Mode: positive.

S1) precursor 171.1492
171.1490(100) C9H19N2O+ precursor; 89.0712(70) C3H9N2O+ (C6H10 lost); 72.0447(50) C3H6NO+ (C6H13N lost)
83.0858(13) C6H11+ (C3H8N2O lost); 55.0546(4) C4H7+ (C5H12N2O lost); 88.9529(3)
88.0759(3) C4H10NO+ (C5H9N lost)
Result: C9H19N2O+; most likely C9H18N2O as [M+H]+. No structure assigned. (p = 0.89). RT 32.3 min.
Ranked candidates for C9H18N2O [M+H]+: 3-Cyclohexyl-1,1-dimethylurea, CN(C)C(=O)NC1CCCCC1: 0.14; not listed: 0.86

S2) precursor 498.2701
321.1691(100) C18H25O5+ (C7H15NO4 lost); 149.0233(59) C8H5O3+; 449.2169(59) C24H33O8+ (CH7NO lost)
235.0964(52) C13H15O4+; 69.0702(50) C5H9+; 111.0442(32) C6H7O2+
253.1066(31) C13H17O5+; 217.0863(27) C13H13O3+; 450.2206(22)
229.1433(21) C12H21O4+
Result: C25H40NO9+; most likely C25H36O9 as [M+NH4]+. No structure assigned. (p = 0.75). RT 32.3 min.

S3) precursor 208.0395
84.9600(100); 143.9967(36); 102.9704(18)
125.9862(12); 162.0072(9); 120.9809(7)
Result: Likely calcium adduct ion: CaC7H10N3O2+. (p = 0.80). RT 32.3 min.

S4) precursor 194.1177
194.1175(100) C11H16NO2+ precursor; 135.0440(52) C8H7O2+ (C3H9N lost); 89.0599(34)
58.0656(16) C3H8N+ (C8H8O2 lost); 71.9522(15); 130.9890(9)
133.0857(9); 136.0475(5); 112.9784(4)
107.0491(3) C7H7O+ (C4H9NO lost)
Result: Composition C11H16NO2+; not identified further. This scan alone may not settle the call. (p = 0.98). RT 32.3 min.
Ranked candidates for C11H16NO2 [M]+: (4-carboxyphenyl)methyl-trimethylazanium, C[N+](C)(C)Cc1ccc(C(=O)O)cc1: 0.37; not listed: 0.63

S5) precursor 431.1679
431.1675(100) C21H28NaO8+ precursor; 119.0855(35) C9H11+; 400.2375(19)
89.0599(15) C4H9O2+; 135.0806(15) C9H11O+; 415.2556(9)
283.1447(7); 129.0543(5) C6H9O3+; 69.0701(4) C5H9+
401.2428(4)
Result: Best ion formula, uncertain: C21H28NaO8+. (p = 0.55). RT 32.3 min.

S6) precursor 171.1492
171.1491(100) C9H19N2O+ precursor; 89.0712(72) C3H9N2O+ (C6H10 lost); 72.0447(48) C3H6NO+ (C6H13N lost)
83.0858(13) C6H11+ (C3H8N2O lost); 55.0546(3) C4H7+ (C5H12N2O lost)
Result: C9H19N2O+; most likely C9H18N2O as [M+H]+. No structure assigned. (p = 0.90). RT 32.3 min.
Ranked candidates for C9H18N2O [M+H]+: 3-Cyclohexyl-1,1-dimethylurea, CN(C)C(=O)NC1CCCCC1: 0.14; not listed: 0.86

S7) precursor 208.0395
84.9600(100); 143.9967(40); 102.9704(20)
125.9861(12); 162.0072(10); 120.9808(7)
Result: Likely calcium adduct ion: CaC7H10N3O2+. (p = 0.80). RT 32.3 min.

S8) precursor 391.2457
391.2449(100) C21H36NaO5+ precursor; 149.0232(49) C8H5O3+; 376.2588(7)
71.0858(6) C5H11+; 167.0338(5) C8H7O4+; 57.0703(4) C4H9+
376.1400(4); 150.0267(4); 377.1446(4)
378.1569(3)
Result: Best ion formula, uncertain: C21H36NaO5+. This spectrum alone may not be enough to confirm it. (p = 0.64). RT 32.3 min.
Ranked candidates for C21H36O5 [M+Na]+: 1,2r-diacetoxy-4r-hydroxy-n-heptadeca-16-yne, C#CCCCCCCCCCCCC(O)CC(COC(C)=O)OC(C)=O: 0.05; [(2R,4R)-2-acetyloxy-1-hydroxyheptadec-16-yn-4-yl] acetate, C#CCCCCCCCCCCCC(CC(CO)OC(C)=O)OC(C)=O: 0.05; not listed: 0.90

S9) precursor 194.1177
194.1174(100) C11H16NO2+ precursor; 135.0440(53) C8H7O2+ (C3H9N lost); 89.0600(35)
71.9523(15); 58.0656(14) C3H8N+ (C8H8O2 lost); 130.9890(9)
133.0860(9); 136.0473(5); 112.9785(4)
107.0493(3) C7H7O+ (C4H9NO lost)
Result: Best ion formula, uncertain: C11H16NO2+. This spectrum alone may not be enough to confirm it. (p = 0.76). RT 32.3 min.

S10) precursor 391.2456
391.2451(100) C21H36NaO5+ precursor; 149.0232(15) C8H5O3+; 71.0858(3) C5H11+
150.0268(2); 167.0335(2) C8H7O4+; 376.2573(2)
57.0702(2) C4H9+; 376.1406(1); 377.1503(1)
235.0829(1)
Result: Best ion formula, uncertain: C21H36NaO5+. This spectrum alone may not be enough to confirm it. (p = 0.70). RT 32.4 min.
Ranked candidates for C21H36O5 [M+Na]+: 1,2r-diacetoxy-4r-hydroxy-n-heptadeca-16-yne, C#CCCCCCCCCCCCC(O)CC(COC(C)=O)OC(C)=O: 0.06; [(2R,4R)-2-acetyloxy-1-hydroxyheptadec-16-yn-4-yl] acetate, C#CCCCCCCCCCCCC(CC(CO)OC(C)=O)OC(C)=O: 0.06; 1,4r-diacetoxy-2r-hydroxy-n-heptadec-16-yne, C#CCCCCCCCCCCCC(CC(O)COC(C)=O)OC(C)=O: 0.03; not listed: 0.85

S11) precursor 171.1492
171.1490(100) C9H19N2O+ precursor; 89.0711(71) C3H9N2O+ (C6H10 lost); 72.0447(48) C3H6NO+ (C6H13N lost)
83.0858(12) C6H11+ (C3H8N2O lost); 55.0546(4) C4H7+ (C5H12N2O lost)
Result: C9H19N2O+; most likely C9H18N2O as [M+H]+. No structure assigned. (p = 0.89). RT 32.4 min.
Ranked candidates for C9H18N2O [M+H]+: 3-Cyclohexyl-1,1-dimethylurea, CN(C)C(=O)NC1CCCCC1: 0.14; not listed: 0.86

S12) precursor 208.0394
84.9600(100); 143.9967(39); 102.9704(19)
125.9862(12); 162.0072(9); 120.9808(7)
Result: Likely calcium adduct ion: CaC7H10N3O2+. (p = 0.80). RT 32.4 min.

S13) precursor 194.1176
194.1174(100) C11H16NO2+ precursor; 135.0440(55) C8H7O2+ (C3H9N lost); 89.0599(37)
71.9522(16); 58.0656(15) C3H8N+ (C8H8O2 lost); 130.9890(9)
133.0859(9); 136.0477(4); 112.9786(4)
107.0703(3)
Result: Best ion formula, uncertain: C11H16NO2+. This spectrum alone may not be enough to confirm it. (p = 0.76). RT 32.4 min.

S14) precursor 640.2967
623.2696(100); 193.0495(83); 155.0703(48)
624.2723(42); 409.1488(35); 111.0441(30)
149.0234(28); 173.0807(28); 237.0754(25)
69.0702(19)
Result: Mass differences fit NH3 to 623.2696. Tentative formulas, best first: C31H46NO13+ (score 0.81, explains 90%). If right, neutral C31H42O13, [M+NH4]+. Under C31H46NO13+: main product ions: 623.2696 C31H43O13+, 409.1488 C20H25O9+, 237.0754 C12H13O5+, 193.0495 C10H9O4+, 173.0807 C8H13O4+, 155.0703 C8H11O3+, 149.0234 C8H5O3+, 111.0441 C6H7O2+, 69.0702 C5H9+. RT 32.4 min.

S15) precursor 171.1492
171.1490(100) C9H19N2O+ precursor; 89.0711(71) C3H9N2O+ (C6H10 lost); 72.0447(51) C3H6NO+ (C6H13N lost)
83.0858(13) C6H11+ (C3H8N2O lost); 55.0546(4) C4H7+ (C5H12N2O lost); 88.0759(3) C4H10NO+ (C5H9N lost)
88.9529(3)
Result: C9H19N2O+; most likely C9H18N2O as [M+H]+. No structure assigned. (p = 0.89). RT 32.5 min.
Ranked candidates for C9H18N2O [M+H]+: 3-Cyclohexyl-1,1-dimethylurea, CN(C)C(=O)NC1CCCCC1: 0.14; not listed: 0.86

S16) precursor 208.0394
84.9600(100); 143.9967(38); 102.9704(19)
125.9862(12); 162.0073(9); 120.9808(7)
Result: Likely calcium adduct ion: CaC7H10N3O2+. (p = 0.80). RT 32.5 min.

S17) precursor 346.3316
346.3312(100) C20H44NO3+ precursor; 284.2945(41) C18H38NO+ (C2H6O2 lost); 88.0759(17) C4H10NO+
285.2981(8); 102.0915(8) C5H12NO+; 70.0655(8) C4H8N+
57.0703(4) C4H9+; 328.3200(2) C20H42NO2+ (H2O lost); 71.0858(2) C5H11+
Result: Tentatively 2-[2-(2-hydroxyethoxy)ethyl-tetradecylamino]ethanol, CCCCCCCCCCCCCCN(CCO)CCOCCO or a related isomer (C20H43NO3, [M+H]+). (p = 0.54). RT 32.5 min.
Ranked candidates for C20H43NO3 [M+H]+: 2-[2-(2-hydroxyethoxy)ethyl-tetradecylamino]ethanol, CCCCCCCCCCCCCCN(CCO)CCOCCO: 0.54; not listed: 0.46

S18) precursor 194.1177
194.1174(100) C11H16NO2+ precursor; 135.0440(54) C8H7O2+ (C3H9N lost); 89.0599(35)
71.9522(17); 58.0656(15) C3H8N+ (C8H8O2 lost); 130.9889(9)
133.0858(8); 112.9785(6); 136.0476(4)
107.0495(3) C7H7O+ (C4H9NO lost)
Result: Best ion formula, uncertain: C11H16NO2+. This spectrum alone may not be enough to confirm it. (p = 0.82). RT 32.5 min.
Ranked candidates: (4-carboxyphenyl)methyl-trimethylazanium, C[N+](C)(C)Cc1ccc(C(=O)O)cc1 as [M]+: 0.18; (3-carboxyphenyl)methyl-trimethylazanium, C[N+](C)(C)Cc1cccc(C(=O)O)c1 as [M]+: 0.13; 1,3-Benzodioxolylbutanamine, CCC(N)Cc1ccc2c(c1)OCO2 as [M+H]+: 0.04; not listed: 0.65

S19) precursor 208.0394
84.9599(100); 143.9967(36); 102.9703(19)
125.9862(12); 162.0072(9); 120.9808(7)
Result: Likely calcium adduct ion: CaC7H10N3O2+. (p = 0.80). RT 32.5 min.

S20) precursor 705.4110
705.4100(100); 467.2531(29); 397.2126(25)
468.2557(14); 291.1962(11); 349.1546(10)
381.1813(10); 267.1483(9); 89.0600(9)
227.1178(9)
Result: Small ions: 89.0600 C4H9O2+. Commonly read as 89.0600 (polyethylene glycol unit), though other structures fit. RT 32.6 min.

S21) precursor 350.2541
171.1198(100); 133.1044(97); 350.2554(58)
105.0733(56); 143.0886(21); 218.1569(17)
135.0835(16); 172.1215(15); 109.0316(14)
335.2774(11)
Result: Unknown. RT 32.6 min.

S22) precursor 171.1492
171.1491(100) C9H19N2O+ precursor; 89.0712(72) C3H9N2O+ (C6H10 lost); 72.0447(47) C3H6NO+ (C6H13N lost)
83.0858(13) C6H11+ (C3H8N2O lost); 55.0546(4) C4H7+ (C5H12N2O lost); 88.0759(3) C4H10NO+ (C5H9N lost)
Result: C9H19N2O+; most likely C9H18N2O as [M+H]+. No structure assigned. (p = 0.90). RT 32.6 min.
Ranked candidates for C9H18N2O [M+H]+: 3-Cyclohexyl-1,1-dimethylurea, CN(C)C(=O)NC1CCCCC1: 0.14; not listed: 0.86

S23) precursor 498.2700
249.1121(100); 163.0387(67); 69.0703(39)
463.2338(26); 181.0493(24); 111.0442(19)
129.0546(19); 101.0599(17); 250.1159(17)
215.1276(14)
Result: Mass differences fit H2O + NH3 to 463.2338. Small ions: 101.0599 C5H9O2+, 69.0703 C5H9+. RT 32.6 min.

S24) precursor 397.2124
397.2128(100) C23H29N2O4+ precursor; 395.1964(44); 174.0914(43) C11H12NO+
381.1807(13) C22H25N2O4+ (CH4 lost); 226.1437(11) C12H20NO3+ (C11H9NO lost); 227.1181(10) C14H15N2O+ (C9H14O3 lost)
395.7000(10); 238.1440(8) C13H20NO3+ (C10H9NO lost); 281.1662(7) C18H21N2O+ (C5H8O3 lost)
367.2017(6) C22H27N2O3+ (CH2O lost)
Result: C23H29N2O4+; most likely C23H28N2O4 as [M+H]+. No structure assigned. (p = 0.96). RT 32.6 min.
Ranked candidates: Paynantheine, C=CC1CN2CCc3c([nH]c4cccc(OC)c34)C2CC1C(=COC)C(=O)OC as [M+H]+: 0.08; 7-Hydroxymitragynine, CCC1CN2CCC3(O)C(=Nc4cccc(OC)c43)C2CC1C(=COC)C(=O)OC as [M+H-H2O]+: 0.08; not listed: 0.84

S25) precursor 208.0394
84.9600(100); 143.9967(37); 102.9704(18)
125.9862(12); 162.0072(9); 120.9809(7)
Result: Likely calcium adduct ion: CaC7H10N3O2+. (p = 0.80). RT 32.6 min.

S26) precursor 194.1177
194.1174(100) C11H16NO2+ precursor; 135.0440(57) C8H7O2+ (C3H9N lost); 89.0599(38)
71.9522(17); 58.0655(16) C3H8N+ (C8H8O2 lost); 133.0858(9)
130.9889(9); 136.0473(6); 112.9784(5)
107.0705(3)
Result: Best ion formula, uncertain: C11H16NO2+. This spectrum alone may not be enough to confirm it. (p = 0.76). RT 32.6 min.

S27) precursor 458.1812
387.1073(100) C20H19O8+ (C4H9N lost); 149.0232(83) C8H5O3+; 441.1544(37) C24H25O8+ (NH3 lost)
388.1095(25); 119.0857(19) C9H11+; 203.0701(17) C12H11O3+
297.0391(16) C16H9O6+ (C8H19NO2 lost); 55.0547(10) C4H7+; 442.1579(10)
150.0264(8)
Result: C24H28NO8+; most likely C24H24O8 as [M+NH4]+. No structure assigned. (p = 0.79). RT 32.6 min.
Ranked candidates for C24H24O8 [M+NH4]+: pharacine, O=C1OCCCCOC(=O)c2ccc(cc2)C(=O)OCCCCOC(=O)c2ccc1cc2: 0.50; O=C1OCCCCOC(=O)c2ccccc2C(=O)OCCCCOC(=O)c2ccccc21: 0.07; not listed: 0.43

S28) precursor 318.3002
318.2999(100) C18H40NO3+ precursor; 270.2791(32) C17H36NO+ (CH4O2 lost); 88.0759(16) C4H10NO+
122.0810(8) C4H12NO3+ (C14H28 lost); 74.0604(8) C3H8NO+; 271.2831(6)
56.0499(5) C3H6N+; 118.0860(5) C5H12NO2+; 58.0655(4) C3H8N+
57.0703(3) C4H9+
Result: Tentatively N,N-bis(2-hydroxyethyl)tetradecan-1-amine oxide, CCCCCCCCCCCCCC[N+]([O-])(CCO)CCO or a related isomer (C18H39NO3, [M+H]+). Class: Organonitrogen compounds. (p = 0.70). RT 32.6 min.
Ranked candidates for C18H39NO3 [M+H]+: N,N-bis(2-hydroxyethyl)tetradecan-1-amine oxide, CCCCCCCCCCCCCC[N+]([O-])(CCO)CCO: 0.70; not listed: 0.30

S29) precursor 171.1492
171.1490(100) C9H19N2O+ precursor; 89.0711(71) C3H9N2O+ (C6H10 lost); 72.0447(49) C3H6NO+ (C6H13N lost)
83.0858(13) C6H11+ (C3H8N2O lost); 55.0547(3) C4H7+ (C5H12N2O lost)
Result: C9H19N2O+; most likely C9H18N2O as [M+H]+. No structure assigned. (p = 0.90). RT 32.6 min.
Ranked candidates for C9H18N2O [M+H]+: 3-Cyclohexyl-1,1-dimethylurea, CN(C)C(=O)NC1CCCCC1: 0.14; not listed: 0.86

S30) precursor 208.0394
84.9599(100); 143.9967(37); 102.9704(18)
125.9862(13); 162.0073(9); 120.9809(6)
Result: Likely calcium adduct ion: CaC7H10N3O2+. (p = 0.80). RT 32.7 min.

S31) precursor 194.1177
194.1174(100) C11H16NO2+ precursor; 135.0440(50) C8H7O2+ (C3H9N lost); 89.0599(35)
71.9522(16); 58.0656(14) C3H8N+ (C8H8O2 lost); 130.9890(9)
133.0858(8); 136.0472(4); 112.9784(3)
107.0704(3)
Result: Composition C11H16NO2+; not identified further. This scan alone may not settle the call. (p = 0.98). RT 32.7 min.
Ranked candidates for C11H16NO2 [M]+: (4-carboxyphenyl)methyl-trimethylazanium, C[N+](C)(C)Cc1ccc(C(=O)O)cc1: 0.37; not listed: 0.63

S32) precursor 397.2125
397.2124(100) C23H29N2O4+ precursor; 395.1967(46); 174.0912(38) C11H12NO+
381.1804(15) C22H25N2O4+ (CH4 lost); 226.1445(12) C12H20NO3+ (C11H9NO lost); 227.1165(12) C11H17NO4+•
238.1436(10) C13H20NO3+ (C10H9NO lost); 395.6984(10); 281.1657(8) C18H21N2O+ (C5H8O3 lost)
110.0969(6) C7H12N+
Result: C23H29N2O4+; most likely C23H28N2O4 as [M+H]+. No structure assigned. (p = 0.91). RT 32.7 min.
Ranked candidates for C23H28N2O4 [M+H]+: Paynantheine, C=CC1CN2CCc3c([nH]c4cccc(OC)c34)C2CC1C(=COC)C(=O)OC: 0.31; not listed: 0.69

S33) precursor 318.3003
318.2998(100) C18H40NO3+ precursor; 270.2789(27) C17H36NO+ (CH4O2 lost); 88.0760(16) C4H10NO+
56.0498(9) C3H6N+; 74.0602(8) C3H8NO+; 57.0702(6) C4H9+
271.2834(6); 118.0861(5) C5H12NO2+; 58.0655(4) C3H8N+
71.0857(4) C5H11+
Result: Tentatively N,N-bis(2-hydroxyethyl)tetradecan-1-amine oxide, CCCCCCCCCCCCCC[N+]([O-])(CCO)CCO or a related isomer (C18H39NO3, [M+H]+). Class: Organonitrogen compounds. (p = 0.69). RT 32.7 min.
Ranked candidates for C18H39NO3 [M+H]+: N,N-bis(2-hydroxyethyl)tetradecan-1-amine oxide, CCCCCCCCCCCCCC[N+]([O-])(CCO)CCO: 0.69; not listed: 0.31

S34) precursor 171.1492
171.1490(100) C9H19N2O+ precursor; 89.0711(70) C3H9N2O+ (C6H10 lost); 72.0447(47) C3H6NO+ (C6H13N lost)
83.0858(12) C6H11+ (C3H8N2O lost); 55.0547(3) C4H7+ (C5H12N2O lost)
Result: C9H19N2O+; most likely C9H18N2O as [M+H]+. No structure assigned. (p = 0.90). RT 32.7 min.
Ranked candidates for C9H18N2O [M+H]+: 3-Cyclohexyl-1,1-dimethylurea, CN(C)C(=O)NC1CCCCC1: 0.14; not listed: 0.86

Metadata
Species: Mitragyna speciosa
Acquired on: Q Exactive Plus
Material: leaf
Method: positive mode, Q Exactive Plus
Strain: red vein
Title: Mitragyna speciosa alkaloid fraction from MeOH crude extract
Tags: Natural Product
